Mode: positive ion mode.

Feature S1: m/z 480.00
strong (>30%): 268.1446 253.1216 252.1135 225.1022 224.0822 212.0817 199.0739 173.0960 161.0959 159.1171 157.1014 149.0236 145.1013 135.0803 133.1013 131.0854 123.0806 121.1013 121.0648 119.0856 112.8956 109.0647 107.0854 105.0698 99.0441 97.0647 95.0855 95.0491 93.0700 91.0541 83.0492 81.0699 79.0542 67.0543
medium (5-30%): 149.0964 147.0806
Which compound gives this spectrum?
Low-mass fragments fit 161.0959 C11H13O+, 159.1171 C12H15+, 157.1014 C12H13+, 149.0964 C10H13O+, 145.1013 C11H13+, 135.0803 C9H11O+, 133.1013 C10H13+, 131.0854 C10H11+, 123.0806 C8H11O+, 121.1013 C9H13+, 121.0648 C8H9O+, 119.0856 C9H11+, 109.0647 C7H9O+, 107.0854 C8H11+, 105.0698 C8H9+, 99.0441 C5H7O2+, 97.0647 C6H9O+, 95.0855 C7H11+, 95.0491 C6H7O+, 93.0700 C7H9+, 91.0541 C7H7+, 83.0492 C5H7O+, 81.0699 C6H9+, 79.0542 C6H7+, 67.0543 C5H7+. Possible markers: 91.0541 (benzyl or tropylium). Eluted at 12.7 min.

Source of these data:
Study organism: Water
Study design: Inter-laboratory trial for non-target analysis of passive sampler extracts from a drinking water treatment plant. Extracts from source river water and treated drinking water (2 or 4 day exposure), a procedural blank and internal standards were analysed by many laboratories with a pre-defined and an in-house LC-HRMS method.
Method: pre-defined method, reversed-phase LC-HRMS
Material: river water passive sampler extract
